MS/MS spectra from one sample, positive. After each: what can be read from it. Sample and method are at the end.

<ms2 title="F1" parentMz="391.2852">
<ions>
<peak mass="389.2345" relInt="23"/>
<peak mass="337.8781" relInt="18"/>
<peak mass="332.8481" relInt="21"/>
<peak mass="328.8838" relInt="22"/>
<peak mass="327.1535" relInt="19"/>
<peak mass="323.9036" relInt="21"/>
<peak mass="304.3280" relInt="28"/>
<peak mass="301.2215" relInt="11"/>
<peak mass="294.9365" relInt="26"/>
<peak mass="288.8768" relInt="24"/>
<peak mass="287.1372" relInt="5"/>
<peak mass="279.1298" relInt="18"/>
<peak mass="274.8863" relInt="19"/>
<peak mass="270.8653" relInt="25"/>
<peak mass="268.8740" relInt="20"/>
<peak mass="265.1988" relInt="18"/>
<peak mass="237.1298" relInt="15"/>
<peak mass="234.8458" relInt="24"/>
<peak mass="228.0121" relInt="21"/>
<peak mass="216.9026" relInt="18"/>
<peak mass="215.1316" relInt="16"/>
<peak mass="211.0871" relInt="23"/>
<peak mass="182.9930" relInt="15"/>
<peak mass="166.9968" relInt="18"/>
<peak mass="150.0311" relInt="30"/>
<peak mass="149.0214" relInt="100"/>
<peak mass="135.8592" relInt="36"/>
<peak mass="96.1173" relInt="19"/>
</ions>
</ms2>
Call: Ion formula C24H39O4+; adduct and structure open. A better scan would help confirm this. Some main peaks are unassigned, so the spectrum may be mixed. Observed at 162 s.

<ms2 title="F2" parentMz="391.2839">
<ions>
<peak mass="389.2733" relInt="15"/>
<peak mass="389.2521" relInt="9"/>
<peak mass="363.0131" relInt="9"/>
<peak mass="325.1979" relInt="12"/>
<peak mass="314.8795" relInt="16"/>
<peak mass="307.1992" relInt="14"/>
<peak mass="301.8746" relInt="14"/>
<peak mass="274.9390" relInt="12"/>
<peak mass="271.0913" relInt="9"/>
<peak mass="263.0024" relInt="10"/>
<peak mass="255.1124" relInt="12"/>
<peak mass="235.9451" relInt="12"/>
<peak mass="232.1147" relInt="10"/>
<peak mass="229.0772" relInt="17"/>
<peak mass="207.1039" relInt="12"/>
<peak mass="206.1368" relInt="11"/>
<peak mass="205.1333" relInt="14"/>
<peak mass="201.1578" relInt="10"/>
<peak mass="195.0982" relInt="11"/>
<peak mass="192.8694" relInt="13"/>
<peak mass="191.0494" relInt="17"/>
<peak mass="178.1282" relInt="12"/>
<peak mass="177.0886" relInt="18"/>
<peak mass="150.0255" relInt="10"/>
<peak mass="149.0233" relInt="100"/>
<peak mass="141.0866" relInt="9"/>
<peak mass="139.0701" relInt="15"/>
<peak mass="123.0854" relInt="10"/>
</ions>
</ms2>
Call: Tentative composition C24H39O4+. Some main peaks are unassigned, so the spectrum may be mixed. Observed at 280 s.

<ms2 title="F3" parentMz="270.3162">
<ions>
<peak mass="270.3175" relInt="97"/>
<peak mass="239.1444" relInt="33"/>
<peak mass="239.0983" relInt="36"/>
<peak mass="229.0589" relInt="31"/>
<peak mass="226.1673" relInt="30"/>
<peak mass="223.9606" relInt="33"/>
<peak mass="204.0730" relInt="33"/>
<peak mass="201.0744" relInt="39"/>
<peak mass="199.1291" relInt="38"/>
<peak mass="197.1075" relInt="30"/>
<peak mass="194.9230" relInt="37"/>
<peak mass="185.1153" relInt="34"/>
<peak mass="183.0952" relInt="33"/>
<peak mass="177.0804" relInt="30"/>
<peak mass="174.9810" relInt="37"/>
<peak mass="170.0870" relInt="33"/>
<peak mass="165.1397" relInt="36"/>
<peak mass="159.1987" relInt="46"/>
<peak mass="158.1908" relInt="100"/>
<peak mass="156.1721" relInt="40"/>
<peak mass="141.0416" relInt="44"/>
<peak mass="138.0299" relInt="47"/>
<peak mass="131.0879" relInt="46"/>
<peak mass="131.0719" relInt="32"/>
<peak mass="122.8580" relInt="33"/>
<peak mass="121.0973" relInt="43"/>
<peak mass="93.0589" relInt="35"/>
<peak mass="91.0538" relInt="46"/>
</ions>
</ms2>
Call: Tentative composition C18H40N+. Some main peaks are unassigned, so the spectrum may be mixed. Observed at 332 s.

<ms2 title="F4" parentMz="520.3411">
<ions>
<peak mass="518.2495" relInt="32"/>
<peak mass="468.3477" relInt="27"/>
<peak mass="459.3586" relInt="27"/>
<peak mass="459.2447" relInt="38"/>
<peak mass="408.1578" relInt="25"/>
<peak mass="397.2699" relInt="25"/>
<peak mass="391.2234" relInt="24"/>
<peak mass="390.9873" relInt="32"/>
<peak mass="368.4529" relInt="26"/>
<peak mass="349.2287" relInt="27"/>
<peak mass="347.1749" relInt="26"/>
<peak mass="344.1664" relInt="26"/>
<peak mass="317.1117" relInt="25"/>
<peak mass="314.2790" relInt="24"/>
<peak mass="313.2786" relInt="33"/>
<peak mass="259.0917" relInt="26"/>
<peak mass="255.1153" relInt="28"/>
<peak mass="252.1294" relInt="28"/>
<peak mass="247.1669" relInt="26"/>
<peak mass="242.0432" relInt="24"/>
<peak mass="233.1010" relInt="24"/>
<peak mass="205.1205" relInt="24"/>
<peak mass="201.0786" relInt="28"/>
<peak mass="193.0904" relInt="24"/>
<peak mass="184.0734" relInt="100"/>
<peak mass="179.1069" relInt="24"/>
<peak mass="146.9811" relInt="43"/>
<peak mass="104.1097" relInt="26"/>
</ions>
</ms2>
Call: Tentative composition C26H51NO7P+. Observed at 390 s.

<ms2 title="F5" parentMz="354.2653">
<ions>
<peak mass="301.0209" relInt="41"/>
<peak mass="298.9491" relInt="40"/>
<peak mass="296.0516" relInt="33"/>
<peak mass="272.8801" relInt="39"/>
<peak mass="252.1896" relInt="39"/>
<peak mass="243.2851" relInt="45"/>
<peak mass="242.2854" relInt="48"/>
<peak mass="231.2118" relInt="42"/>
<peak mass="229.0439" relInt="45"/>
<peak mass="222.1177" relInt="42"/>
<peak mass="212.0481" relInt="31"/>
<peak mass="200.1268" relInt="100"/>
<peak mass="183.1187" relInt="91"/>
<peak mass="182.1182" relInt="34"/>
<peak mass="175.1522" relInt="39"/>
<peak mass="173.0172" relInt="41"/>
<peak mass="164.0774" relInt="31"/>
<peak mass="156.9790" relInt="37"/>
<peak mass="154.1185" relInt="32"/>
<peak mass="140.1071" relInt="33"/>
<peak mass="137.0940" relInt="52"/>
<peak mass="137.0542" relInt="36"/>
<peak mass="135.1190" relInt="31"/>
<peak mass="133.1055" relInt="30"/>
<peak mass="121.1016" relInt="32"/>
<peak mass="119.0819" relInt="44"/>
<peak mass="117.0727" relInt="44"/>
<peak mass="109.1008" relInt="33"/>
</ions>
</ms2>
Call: Tentative composition C20H36NO4+. Some main peaks are unassigned, so the spectrum may be mixed. Observed at 398 s.

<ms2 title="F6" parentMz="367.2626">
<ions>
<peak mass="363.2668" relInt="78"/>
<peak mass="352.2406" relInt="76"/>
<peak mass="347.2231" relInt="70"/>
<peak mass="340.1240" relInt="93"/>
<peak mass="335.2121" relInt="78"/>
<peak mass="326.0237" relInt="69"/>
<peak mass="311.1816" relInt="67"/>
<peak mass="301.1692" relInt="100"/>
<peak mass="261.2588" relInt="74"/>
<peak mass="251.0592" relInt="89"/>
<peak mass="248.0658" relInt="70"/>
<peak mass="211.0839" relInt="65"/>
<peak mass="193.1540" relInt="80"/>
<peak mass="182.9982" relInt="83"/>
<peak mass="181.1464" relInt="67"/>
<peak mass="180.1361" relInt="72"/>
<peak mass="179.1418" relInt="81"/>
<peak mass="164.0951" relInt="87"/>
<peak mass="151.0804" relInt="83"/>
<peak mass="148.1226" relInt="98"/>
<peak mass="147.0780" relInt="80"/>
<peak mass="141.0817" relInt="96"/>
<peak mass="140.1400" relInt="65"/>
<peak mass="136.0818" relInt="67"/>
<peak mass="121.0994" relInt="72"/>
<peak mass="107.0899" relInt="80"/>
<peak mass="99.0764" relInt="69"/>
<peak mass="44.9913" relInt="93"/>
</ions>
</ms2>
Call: Tentative composition C23H36NaO2+. This ion alone may not settle the call. Some main peaks are unassigned, so the spectrum may be mixed. Observed at 541 s.

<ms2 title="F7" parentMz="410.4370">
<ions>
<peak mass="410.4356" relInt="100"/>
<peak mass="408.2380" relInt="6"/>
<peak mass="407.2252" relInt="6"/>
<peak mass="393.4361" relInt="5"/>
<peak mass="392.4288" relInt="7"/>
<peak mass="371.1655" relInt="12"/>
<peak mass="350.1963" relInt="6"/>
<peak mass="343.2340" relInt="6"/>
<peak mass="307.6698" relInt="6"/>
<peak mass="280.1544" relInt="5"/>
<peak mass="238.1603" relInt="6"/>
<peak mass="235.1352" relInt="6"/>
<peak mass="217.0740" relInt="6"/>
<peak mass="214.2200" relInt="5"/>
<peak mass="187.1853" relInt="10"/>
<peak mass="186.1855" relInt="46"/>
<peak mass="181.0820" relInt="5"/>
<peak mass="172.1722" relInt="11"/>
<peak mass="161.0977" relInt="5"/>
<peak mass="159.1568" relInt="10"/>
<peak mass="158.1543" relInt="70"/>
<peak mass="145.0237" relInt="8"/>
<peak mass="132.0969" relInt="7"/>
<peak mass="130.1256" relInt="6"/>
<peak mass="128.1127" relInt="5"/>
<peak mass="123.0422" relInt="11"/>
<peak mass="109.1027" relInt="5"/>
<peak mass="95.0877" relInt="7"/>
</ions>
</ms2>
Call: Tentative composition C27H56NO+. Estimated probability 0.52. Observed at 681 s.
Peaks:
  410.4356 C27H56NO+ (precursor)
  392.4288 C27H54N+ loss of H2O
  186.1855 C11H24NO+
  158.1543 C9H20NO+
  109.1027 C8H13+

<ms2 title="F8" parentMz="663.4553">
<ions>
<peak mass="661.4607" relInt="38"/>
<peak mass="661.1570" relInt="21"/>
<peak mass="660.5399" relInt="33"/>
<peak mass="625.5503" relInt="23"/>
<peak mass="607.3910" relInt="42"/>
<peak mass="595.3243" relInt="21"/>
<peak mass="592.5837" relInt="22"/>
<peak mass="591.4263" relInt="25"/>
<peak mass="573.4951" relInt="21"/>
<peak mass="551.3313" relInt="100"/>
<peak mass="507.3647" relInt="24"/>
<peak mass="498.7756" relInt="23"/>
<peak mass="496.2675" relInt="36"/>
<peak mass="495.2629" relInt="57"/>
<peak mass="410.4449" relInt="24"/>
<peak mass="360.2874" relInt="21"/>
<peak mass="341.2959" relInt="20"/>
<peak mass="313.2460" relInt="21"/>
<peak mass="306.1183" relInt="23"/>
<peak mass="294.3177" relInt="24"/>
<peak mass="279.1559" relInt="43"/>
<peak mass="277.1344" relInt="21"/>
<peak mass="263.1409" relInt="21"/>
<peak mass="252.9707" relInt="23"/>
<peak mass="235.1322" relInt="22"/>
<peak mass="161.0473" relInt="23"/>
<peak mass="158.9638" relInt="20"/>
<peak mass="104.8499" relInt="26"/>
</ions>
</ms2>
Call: Tentative composition C42H64O4P+. Observed at 684 s.

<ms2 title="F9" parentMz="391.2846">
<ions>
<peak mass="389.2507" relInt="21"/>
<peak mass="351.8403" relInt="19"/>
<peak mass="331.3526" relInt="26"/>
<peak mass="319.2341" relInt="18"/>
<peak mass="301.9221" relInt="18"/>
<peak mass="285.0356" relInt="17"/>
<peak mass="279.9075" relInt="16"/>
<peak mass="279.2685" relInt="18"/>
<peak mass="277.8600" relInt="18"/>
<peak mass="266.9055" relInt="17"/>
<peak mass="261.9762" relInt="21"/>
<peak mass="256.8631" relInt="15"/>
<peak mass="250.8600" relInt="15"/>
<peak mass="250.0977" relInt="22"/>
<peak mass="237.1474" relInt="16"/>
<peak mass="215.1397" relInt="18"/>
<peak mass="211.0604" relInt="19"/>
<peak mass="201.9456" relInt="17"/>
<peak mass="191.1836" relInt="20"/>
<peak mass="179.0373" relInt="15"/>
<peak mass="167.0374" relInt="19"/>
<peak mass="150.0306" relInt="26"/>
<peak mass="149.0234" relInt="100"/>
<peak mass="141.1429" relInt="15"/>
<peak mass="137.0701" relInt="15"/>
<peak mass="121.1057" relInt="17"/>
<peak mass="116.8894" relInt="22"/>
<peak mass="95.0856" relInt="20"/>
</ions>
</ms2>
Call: Tentative composition C24H39O4+. Some main peaks are unassigned, so the spectrum may be mixed. Observed at 810 s.

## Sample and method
Organisms in the study include: Acropora, Porites
Mass spectrometer: maXis
Study design: Coral holobionts on remote reef islands were sampled along transects across the interface with competing algae or other corals. Samples A to E run from coral, through the interaction zone, into the competitor. The study tests how self versus non-self interactions change the coral metabolome.
Preparation in this study: Tissue discs extracted in 70% methanol/30% water; Bruker maXis qTOF, water-acetonitrile gradient with 0.1% formic acid, 0.5 ml/min, positive mode data-dependent MS/MS.
This injection: transect sample: A; setting: Starbuck island; material: coral or algae tissue disc; method: maXis qTOF positive mode; extract: 70% methanol
Data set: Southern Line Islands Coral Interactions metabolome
